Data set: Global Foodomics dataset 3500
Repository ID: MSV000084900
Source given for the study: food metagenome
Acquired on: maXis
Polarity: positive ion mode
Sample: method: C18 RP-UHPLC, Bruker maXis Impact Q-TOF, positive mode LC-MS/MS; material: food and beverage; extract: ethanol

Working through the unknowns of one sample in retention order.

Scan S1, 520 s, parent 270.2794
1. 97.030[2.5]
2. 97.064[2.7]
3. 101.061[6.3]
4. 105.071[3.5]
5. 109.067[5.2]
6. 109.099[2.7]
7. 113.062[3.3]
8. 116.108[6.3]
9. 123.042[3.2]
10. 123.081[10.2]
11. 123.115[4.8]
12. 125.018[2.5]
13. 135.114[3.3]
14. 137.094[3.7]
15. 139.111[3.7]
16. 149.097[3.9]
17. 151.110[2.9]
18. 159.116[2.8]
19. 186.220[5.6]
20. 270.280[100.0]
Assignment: Ion formula C17H36NO+; adduct and structure open. A better scan would help confirm this.

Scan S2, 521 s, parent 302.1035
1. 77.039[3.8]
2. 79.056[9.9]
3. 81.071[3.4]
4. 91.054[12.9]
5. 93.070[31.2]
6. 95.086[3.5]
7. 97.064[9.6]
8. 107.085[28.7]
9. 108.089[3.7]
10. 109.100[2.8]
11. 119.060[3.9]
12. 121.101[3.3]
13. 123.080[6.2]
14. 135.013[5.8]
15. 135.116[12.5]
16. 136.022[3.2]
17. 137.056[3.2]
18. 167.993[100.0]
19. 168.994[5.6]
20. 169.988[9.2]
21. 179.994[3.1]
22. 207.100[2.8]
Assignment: Tentative composition C17H20NS2+. Estimated probability 0.58.
Assigned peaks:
- 91.054 C7H7+
- 93.070 C7H9+
- 107.085 C8H11+
- 135.116 C10H15+
- 167.993 C7H6NS2+

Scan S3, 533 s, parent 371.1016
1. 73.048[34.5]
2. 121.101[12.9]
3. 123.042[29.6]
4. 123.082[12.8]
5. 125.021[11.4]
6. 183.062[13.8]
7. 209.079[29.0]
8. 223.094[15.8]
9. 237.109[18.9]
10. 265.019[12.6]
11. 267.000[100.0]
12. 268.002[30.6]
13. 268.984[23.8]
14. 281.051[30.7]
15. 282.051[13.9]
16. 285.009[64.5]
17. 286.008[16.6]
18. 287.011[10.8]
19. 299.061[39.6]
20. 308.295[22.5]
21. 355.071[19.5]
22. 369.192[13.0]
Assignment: By mass alone: 121.101 C9H13+.

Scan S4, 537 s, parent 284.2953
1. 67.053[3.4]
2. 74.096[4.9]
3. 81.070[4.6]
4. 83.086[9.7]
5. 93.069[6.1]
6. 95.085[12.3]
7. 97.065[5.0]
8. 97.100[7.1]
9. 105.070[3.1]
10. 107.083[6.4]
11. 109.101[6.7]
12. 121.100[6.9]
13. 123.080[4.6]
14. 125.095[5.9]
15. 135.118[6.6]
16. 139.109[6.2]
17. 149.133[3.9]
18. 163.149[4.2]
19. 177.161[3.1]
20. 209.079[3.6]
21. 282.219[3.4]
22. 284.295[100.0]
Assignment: Tentative composition C18H38NO+.

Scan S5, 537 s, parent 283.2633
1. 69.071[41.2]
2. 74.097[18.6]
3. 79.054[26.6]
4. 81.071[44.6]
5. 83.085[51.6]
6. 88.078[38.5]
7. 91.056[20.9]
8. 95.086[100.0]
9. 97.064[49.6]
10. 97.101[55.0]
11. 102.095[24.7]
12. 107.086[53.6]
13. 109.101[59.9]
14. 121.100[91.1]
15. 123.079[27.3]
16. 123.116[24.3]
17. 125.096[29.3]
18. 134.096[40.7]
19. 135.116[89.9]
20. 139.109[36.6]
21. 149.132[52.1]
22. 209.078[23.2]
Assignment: C18H35O2+; most likely C18H34O2 as [M+H]+. No structure assigned. Estimated probability 0.74.
Assigned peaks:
- 79.054 C6H7+
- 83.085 C6H11+
- 95.086 C7H11+
- 97.064 C6H9O+
- 97.101 C7H13+
- 107.086 C8H11+
- 109.101 C8H13+
- 121.100 C9H13+
- 123.116 C9H15+
- 125.096 C8H13O+
- 135.116 C10H15+
- 149.132 C11H17+

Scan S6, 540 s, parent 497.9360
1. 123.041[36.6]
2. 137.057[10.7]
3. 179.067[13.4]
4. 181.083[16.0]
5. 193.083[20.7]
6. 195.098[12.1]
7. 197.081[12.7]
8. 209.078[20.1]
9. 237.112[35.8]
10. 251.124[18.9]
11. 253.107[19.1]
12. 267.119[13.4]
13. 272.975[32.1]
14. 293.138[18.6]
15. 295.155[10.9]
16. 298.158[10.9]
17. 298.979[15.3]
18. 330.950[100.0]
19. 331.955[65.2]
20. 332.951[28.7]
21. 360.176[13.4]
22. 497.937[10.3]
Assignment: Reads as inorganic or metal-containing ion. A better scan would help confirm this. Estimated probability 0.78.

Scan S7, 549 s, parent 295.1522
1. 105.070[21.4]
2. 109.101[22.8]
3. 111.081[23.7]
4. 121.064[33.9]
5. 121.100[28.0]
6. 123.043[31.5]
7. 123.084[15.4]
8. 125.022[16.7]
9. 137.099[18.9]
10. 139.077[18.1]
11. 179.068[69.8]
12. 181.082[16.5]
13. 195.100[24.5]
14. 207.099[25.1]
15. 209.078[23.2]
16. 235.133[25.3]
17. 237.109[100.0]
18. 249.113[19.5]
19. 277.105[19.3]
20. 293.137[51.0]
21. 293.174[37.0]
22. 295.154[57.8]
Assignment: By mass alone: 109.101 C8H13+, 105.070 C8H9+.

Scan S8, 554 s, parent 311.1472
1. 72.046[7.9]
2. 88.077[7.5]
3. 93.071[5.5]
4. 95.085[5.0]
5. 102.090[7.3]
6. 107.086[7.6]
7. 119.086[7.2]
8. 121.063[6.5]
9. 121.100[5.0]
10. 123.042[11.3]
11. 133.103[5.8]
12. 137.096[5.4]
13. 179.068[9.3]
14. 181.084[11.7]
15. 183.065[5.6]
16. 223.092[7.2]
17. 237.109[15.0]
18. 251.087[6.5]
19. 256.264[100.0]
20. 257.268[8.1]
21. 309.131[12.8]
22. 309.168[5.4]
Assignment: Tentative composition C14H24NaO6+. This spectrum alone may not be enough to confirm it. Some main peaks are unassigned, so the spectrum may be mixed.

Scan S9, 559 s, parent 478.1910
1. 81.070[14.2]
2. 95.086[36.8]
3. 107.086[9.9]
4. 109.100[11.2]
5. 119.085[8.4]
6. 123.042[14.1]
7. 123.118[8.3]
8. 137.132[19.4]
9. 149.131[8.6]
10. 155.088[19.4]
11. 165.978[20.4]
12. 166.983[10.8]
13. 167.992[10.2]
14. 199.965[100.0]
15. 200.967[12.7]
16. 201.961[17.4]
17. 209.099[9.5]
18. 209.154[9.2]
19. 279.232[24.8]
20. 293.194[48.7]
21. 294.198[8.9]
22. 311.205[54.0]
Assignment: By mass alone: 137.132 C10H17+, 119.085 C9H11+, 107.086 C8H11+, 95.086 C7H11+, 81.070 C6H9+.

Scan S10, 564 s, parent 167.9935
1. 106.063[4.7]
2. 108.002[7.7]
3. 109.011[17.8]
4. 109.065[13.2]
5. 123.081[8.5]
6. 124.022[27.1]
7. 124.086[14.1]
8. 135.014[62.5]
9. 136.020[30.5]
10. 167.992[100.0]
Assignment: [M+H]+ of C7H5NS2; probably 2-Mercaptobenzothiazole, Sc1nc2ccccc2s1 or a near isomer. Class: Benzothiazoles. Estimated probability 0.73.
Possible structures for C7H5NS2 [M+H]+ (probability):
- 2-Mercaptobenzothiazole, Sc1nc2ccccc2s1: 0.44
- something else: 0.56
Assigned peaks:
- 108.002 C6H4S+•
- 109.011 C6H5S+ (loss of CHNS)
- 124.022 C6H6NS+ (loss of CS)
- 135.014 C7H5NS+•
- 167.992 C7H6NS2+ precursor

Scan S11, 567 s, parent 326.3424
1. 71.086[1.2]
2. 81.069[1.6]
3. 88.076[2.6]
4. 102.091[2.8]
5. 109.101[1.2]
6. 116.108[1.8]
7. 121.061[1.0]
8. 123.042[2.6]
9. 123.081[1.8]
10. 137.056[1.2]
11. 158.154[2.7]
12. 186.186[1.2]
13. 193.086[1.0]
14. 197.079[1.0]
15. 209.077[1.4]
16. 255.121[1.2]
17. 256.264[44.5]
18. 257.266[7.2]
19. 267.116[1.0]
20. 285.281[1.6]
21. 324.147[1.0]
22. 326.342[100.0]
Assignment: C21H44NO+; most likely C21H43NO as [M+H]+. No structure assigned. Class: Fatty Acyls. Estimated probability 0.95.
Possible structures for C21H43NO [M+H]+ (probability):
- amylamine-C16:0, CCCCCCCCCCCCCCCC(=O)NCCCCC: 0.09
- CCCCCCCCCCCCCCCC(=O)NCC(C)CC (in silico): 0.04
- something else: 0.87
Assigned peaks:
- 88.076 C4H10NO+
- 102.091 C5H12NO+
- 116.108 C6H14NO+
- 158.154 C9H20NO+
- 256.264 C16H34NO+ (loss of C5H10)
- 326.342 C21H44NO+ precursor

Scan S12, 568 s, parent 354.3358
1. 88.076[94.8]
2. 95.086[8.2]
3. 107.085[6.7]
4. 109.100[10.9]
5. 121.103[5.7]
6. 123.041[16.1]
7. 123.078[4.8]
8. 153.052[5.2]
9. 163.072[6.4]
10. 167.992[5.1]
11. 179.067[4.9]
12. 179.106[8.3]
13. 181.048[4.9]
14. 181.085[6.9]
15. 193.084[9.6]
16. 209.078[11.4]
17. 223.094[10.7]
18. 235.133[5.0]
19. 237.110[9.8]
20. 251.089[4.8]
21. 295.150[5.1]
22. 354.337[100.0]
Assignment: Tentative composition C22H44NO2+. Estimated probability 0.53.
Assigned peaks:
- 88.076 C4H10NO+
- 107.085 C8H11+
- 354.337 C22H44NO2+ precursor

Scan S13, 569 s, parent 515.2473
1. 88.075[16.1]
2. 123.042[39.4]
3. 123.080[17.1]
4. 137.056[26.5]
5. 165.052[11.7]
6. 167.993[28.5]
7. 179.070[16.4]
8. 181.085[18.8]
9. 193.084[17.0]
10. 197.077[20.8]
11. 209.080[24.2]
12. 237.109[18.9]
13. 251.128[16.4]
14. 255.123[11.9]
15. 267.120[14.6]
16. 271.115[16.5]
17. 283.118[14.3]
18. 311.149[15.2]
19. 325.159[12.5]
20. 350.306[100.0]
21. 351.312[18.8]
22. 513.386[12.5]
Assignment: Tentative composition C21H35N6O9+. This spectrum alone may not be enough to confirm it. Estimated probability 0.65.
Assigned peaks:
- 88.075 C4H10NO+
- 179.070 C10H11O3+
- 267.120 C10H15N6O3+
- 271.115 C9H15N6O4+
- 311.149 C16H23O6+
- 325.159 C12H25N2O8+

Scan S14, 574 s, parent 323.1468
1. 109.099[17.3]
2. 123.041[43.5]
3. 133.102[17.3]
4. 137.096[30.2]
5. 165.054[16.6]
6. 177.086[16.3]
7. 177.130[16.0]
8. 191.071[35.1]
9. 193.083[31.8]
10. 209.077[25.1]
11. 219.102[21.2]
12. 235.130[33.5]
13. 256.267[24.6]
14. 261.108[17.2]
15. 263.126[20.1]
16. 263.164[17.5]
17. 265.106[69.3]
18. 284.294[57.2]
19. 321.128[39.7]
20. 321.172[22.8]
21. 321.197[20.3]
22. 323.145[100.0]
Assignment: Tentative composition C15H24NaO6+.

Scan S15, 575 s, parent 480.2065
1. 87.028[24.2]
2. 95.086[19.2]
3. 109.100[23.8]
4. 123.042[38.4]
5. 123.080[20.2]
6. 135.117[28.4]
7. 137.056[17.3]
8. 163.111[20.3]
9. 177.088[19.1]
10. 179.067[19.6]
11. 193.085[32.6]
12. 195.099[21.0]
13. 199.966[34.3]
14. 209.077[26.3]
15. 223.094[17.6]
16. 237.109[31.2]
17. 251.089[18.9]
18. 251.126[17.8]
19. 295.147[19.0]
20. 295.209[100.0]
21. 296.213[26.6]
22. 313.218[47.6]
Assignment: By mass alone: 135.117 C10H15+.

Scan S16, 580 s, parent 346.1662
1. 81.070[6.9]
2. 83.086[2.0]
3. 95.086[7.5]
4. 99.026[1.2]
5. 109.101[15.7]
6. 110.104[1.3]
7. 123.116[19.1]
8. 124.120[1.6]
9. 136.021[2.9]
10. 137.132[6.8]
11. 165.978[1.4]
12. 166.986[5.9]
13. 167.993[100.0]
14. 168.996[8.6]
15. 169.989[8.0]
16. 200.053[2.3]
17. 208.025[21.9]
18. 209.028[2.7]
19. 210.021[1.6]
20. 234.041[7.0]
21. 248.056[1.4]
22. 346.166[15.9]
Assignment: Tentative composition C19H24NO5+. This spectrum alone may not be enough to confirm it. Estimated probability 0.58.
Assigned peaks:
- 81.070 C6H9+
- 95.086 C7H11+
- 109.101 C8H13+
- 123.116 C9H15+
- 137.132 C10H17+
- 346.166 C19H24NO5+ precursor

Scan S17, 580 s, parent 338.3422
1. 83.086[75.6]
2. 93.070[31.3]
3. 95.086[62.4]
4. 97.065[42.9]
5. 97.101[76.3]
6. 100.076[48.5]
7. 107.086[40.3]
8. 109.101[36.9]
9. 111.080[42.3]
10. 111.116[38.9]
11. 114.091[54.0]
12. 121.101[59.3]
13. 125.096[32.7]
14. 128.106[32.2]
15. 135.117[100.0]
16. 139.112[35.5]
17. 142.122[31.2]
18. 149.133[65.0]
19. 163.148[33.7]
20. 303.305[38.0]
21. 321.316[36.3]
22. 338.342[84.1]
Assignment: C22H44NO+; most likely C22H43NO as [M+H]+. No structure assigned. Class: Fatty Acyls. Estimated probability 0.97.
Assigned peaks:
- 83.086 C6H11+
- 93.070 C7H9+
- 95.086 C7H11+
- 97.065 C6H9O+
- 97.101 C7H13+
- 100.076 C5H10NO+
- 107.086 C8H11+
- 109.101 C8H13+
- 111.080 C7H11O+
- 111.116 C8H15+
- 114.091 C6H12NO+
- 121.101 C9H13+
- 125.096 C8H13O+
- 128.106 C7H14NO+
- 135.117 C10H15+
- 139.112 C9H15O+
- 142.122 C8H16NO+
- 149.133 C11H17+
- 163.148 C12H19+
- 303.305 C22H39+ (loss of H2O + NH3)
- 321.316 C22H41O+ (loss of NH3)
- 338.342 C22H44NO+ precursor

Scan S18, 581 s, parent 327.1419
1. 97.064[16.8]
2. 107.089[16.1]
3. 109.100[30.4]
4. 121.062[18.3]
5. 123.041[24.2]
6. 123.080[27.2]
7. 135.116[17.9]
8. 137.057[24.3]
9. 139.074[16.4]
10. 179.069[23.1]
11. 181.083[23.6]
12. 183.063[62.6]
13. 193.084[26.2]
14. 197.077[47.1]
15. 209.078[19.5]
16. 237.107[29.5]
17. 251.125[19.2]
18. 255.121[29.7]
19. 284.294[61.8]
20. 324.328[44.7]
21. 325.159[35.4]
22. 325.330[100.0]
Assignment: Tentative composition C14H24NaO7+. Estimated probability 0.63.
Assigned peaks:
- 97.064 C6H9O+
- 109.100 C8H13+
- 121.062 C6H10NaO+
- 135.116 C10H15+
- 139.074 C6H12NaO2+
- 179.069 C8H12NaO3+
- 183.063 C7H12NaO4+
- 197.077 C8H14NaO4+
- 251.125 C12H20NaO4+ (loss of C2H4O3)
- 255.121 C11H20NaO5+ (loss of C3H4O2)

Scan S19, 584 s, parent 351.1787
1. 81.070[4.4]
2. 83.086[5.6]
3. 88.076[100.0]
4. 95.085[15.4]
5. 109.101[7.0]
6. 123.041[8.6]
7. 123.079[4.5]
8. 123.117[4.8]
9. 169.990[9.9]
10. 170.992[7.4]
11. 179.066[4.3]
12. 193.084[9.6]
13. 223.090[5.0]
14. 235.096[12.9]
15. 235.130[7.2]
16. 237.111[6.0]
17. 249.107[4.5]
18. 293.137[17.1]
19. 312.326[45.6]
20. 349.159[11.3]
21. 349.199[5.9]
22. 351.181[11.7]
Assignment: Tentative composition C17H28NaO6+. This spectrum alone may not be enough to confirm it. Some main peaks are unassigned, so the spectrum may be mixed.

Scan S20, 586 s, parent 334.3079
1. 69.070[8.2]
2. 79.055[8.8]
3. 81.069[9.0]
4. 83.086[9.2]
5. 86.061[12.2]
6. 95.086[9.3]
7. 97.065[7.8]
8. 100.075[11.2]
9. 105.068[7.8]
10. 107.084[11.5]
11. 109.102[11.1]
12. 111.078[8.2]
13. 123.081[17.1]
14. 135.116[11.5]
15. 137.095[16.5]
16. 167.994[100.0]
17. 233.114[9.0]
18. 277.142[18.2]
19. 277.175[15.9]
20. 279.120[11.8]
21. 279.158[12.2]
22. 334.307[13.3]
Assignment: Tentative composition C20H41NNaO+. Another ion of the same compound would help confirm this. Some main peaks are unassigned, so the spectrum may be mixed.

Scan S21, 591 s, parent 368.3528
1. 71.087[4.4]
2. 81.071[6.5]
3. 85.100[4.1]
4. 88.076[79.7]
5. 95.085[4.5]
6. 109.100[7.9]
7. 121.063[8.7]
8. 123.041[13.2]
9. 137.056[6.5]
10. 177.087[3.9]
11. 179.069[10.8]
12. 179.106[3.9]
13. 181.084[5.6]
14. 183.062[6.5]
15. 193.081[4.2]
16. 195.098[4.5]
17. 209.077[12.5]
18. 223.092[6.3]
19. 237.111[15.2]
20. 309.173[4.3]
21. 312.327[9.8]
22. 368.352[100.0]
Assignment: Tentative composition C23H46NO2+. Another ion of the same compound would help confirm this. Estimated probability 0.53.
Assigned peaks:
- 85.100 C6H13+
- 88.076 C4H10NO+
- 95.085 C7H11+
- 109.100 C8H13+
- 368.352 C23H46NO2+ precursor

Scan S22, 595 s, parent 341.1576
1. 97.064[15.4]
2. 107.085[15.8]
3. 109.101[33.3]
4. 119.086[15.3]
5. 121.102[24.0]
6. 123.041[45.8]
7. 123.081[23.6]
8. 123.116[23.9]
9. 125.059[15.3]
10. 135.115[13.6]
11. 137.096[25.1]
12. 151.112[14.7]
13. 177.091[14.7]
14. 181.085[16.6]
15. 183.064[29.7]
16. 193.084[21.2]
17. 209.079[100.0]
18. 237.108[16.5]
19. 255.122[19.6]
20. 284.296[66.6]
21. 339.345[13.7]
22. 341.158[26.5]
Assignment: Tentative composition C15H26NaO7+. Another ion of the same compound would help confirm this.
